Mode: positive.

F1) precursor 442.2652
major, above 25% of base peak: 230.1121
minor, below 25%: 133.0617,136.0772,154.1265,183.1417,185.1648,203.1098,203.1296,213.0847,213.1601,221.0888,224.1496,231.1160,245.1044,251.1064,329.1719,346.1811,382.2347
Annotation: Best ion formula, uncertain: C20H36N5O6+. Estimated probability 0.56. Retention time: 0.8 min.
Peaks:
- 133.0617 C7H7N3+•
- 185.1648 C10H21N2O+
- 224.1496 C10H18N5O+
- 230.1121 C9H16N3O4+
- 251.1064 C17H15O2+ (C3H21N5O4 lost)

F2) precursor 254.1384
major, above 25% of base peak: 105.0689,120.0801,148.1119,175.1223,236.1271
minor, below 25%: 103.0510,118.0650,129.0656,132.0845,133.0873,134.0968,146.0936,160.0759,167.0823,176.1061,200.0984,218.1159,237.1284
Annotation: Ion C13H20NO4+, likely [M+H]+ of C13H19NO4; structure open. Estimated probability 0.73. Retention time: 0.9 min.
Candidates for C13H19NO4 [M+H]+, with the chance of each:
- CCN1C=C(C(=O)OC)C2CC=C(CO)C2C1O (in silico): 0.06
- methyl 3-[bis(2-hydroxyethyl)amino]-4-methylbenzoate, COC(=O)c1ccc(C)c(N(CCO)CCO)c1: 0.05
- none of these: 0.89
Peaks:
- 105.0689 C8H9+ (C5H11NO4 lost)
- 118.0650 C8H8N+ (C5H12O4 lost)
- 120.0801 C8H10N+ (C5H10O4 lost)
- 133.0873 C9H11N+•
- 148.1119 C10H14N+ (C3H6O4 lost)
- 176.1061 C11H14NO+ (C2H6O3 lost)
- 218.1159 C13H16NO2+ (2 H2O lost)
- 236.1271 C13H18NO3+ (H2O lost)

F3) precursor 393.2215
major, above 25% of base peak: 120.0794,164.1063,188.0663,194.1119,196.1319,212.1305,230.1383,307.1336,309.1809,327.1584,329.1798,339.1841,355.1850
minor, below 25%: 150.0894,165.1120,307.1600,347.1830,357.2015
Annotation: Ion C17H33N2O8+, likely [M+H]+ of C17H32N2O8; structure open. Class: Carboxylic acids and derivatives. This scan alone may not settle the call. Estimated probability 0.86. Retention time: 1.0 min.
Peaks:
- 120.0794 C8H10N+
- 164.1063 C10H14NO+
- 165.1120 C7H17O4+
- 196.1319 C11H18NO2+ (C6H15NO6 lost)
- 212.1305 C14H16N2+•
- 230.1383 C11H20NO4+ (C6H13NO4 lost)
- 309.1809 C16H25N2O4+ (CH8O4 lost)
- 329.1798 C16H27NO6+•
- 357.2015 C17H29N2O6+ (2 H2O lost)

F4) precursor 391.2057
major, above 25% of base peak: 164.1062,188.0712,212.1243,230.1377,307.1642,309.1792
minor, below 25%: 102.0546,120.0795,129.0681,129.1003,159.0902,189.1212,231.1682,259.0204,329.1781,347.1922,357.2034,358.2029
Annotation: Ion C17H31N2O8+, likely [M+H]+ of C17H30N2O8; structure open. Class: Carboxylic acids and derivatives. This scan alone may not settle the call. Estimated probability 0.85. Retention time: 1.0 min.
Candidates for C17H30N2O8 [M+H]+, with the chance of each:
- CC(C)CC(NCC(=O)C(O)C(O)C(O)CO)C(=O)N1CCCC1C(=O)O (in silico): 0.10
- CCC(C)C(NCC(=O)C(O)C(O)C(O)CO)C(=O)N1CCCC1C(=O)O (in silico): 0.03
- none of these: 0.87
Peaks:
- 102.0546 C4H8NO2+
- 120.0795 C8H10N+
- 129.0681 C10H9+
- 159.0902 C10H11N2+
- 164.1062 C10H14NO+
- 189.1212 C8H17N2O3+
- 230.1377 C11H20NO4+ (C6H11NO4 lost)
- 231.1682 C11H23N2O3+ (C6H8O5 lost)
- 307.1642 C16H23N2O4+ (CH8O4 lost)
- 309.1792 C16H25N2O4+ (CH6O4 lost)

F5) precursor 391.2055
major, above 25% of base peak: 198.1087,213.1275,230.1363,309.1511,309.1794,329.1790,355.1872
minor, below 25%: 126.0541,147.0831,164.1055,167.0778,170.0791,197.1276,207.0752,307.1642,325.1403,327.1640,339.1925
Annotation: Ion C17H31N2O8+, likely [M+H]+ of C17H30N2O8; structure open. Class: Carboxylic acids and derivatives. This scan alone may not settle the call. Estimated probability 0.84. Retention time: 1.1 min.
Candidates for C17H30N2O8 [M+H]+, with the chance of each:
- CC(C)CC(NCC(=O)C(O)C(O)C(O)CO)C(=O)N1CCCC1C(=O)O (in silico): 0.10
- CCC(C)C(NCC(=O)C(O)C(O)C(O)CO)C(=O)N1CCCC1C(=O)O (in silico): 0.03
- none of these: 0.87
Peaks:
- 126.0541 C6H8NO2+
- 164.1055 C10H14NO+
- 170.0791 C8H12NO3+
- 197.1276 C10H17N2O2+ (C7H14O6 lost)
- 207.0752 C10H11N2O3+ (C7H20O5 lost)
- 213.1275 C15H17O+ (C2H14N2O7 lost)
- 230.1363 C11H20NO4+ (C6H11NO4 lost)
- 307.1642 C16H23N2O4+ (CH8O4 lost)
- 309.1511 C13H25O8+ (C4H6N2 lost)
- 309.1794 C16H25N2O4+ (CH6O4 lost)
- 327.1640 C16H25NO6+•

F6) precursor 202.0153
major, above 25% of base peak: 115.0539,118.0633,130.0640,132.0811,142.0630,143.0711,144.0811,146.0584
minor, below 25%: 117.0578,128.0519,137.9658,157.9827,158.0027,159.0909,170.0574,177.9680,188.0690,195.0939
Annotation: No confident match or formula. Retention time: 1.2 min.

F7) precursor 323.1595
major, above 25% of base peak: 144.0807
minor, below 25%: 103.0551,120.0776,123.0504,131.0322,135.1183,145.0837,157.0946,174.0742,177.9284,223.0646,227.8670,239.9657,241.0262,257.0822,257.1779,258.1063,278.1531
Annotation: Ion C16H23N2O5+, likely [M+H]+ of C16H22N2O5; structure open. Estimated probability 0.73. Retention time: 1.2 min.
Peaks:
- 131.0322 C5H7O4+ (C11H16N2O lost)
- 144.0807 C10H10N+ (C6H13NO5 lost)
- 174.0742 C7H12NO4+ (C9H11NO lost)

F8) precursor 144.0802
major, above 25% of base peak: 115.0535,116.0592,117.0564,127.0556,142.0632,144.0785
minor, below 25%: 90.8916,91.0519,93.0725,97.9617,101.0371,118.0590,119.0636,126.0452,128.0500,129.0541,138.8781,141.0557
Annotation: The ion is C10H10N+. This scan alone may not settle the call. Retention time: 1.2 min.

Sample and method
Organisms in the study include: Homo sapiens, Rattus norvegicus
MS platform: maXis
Preparation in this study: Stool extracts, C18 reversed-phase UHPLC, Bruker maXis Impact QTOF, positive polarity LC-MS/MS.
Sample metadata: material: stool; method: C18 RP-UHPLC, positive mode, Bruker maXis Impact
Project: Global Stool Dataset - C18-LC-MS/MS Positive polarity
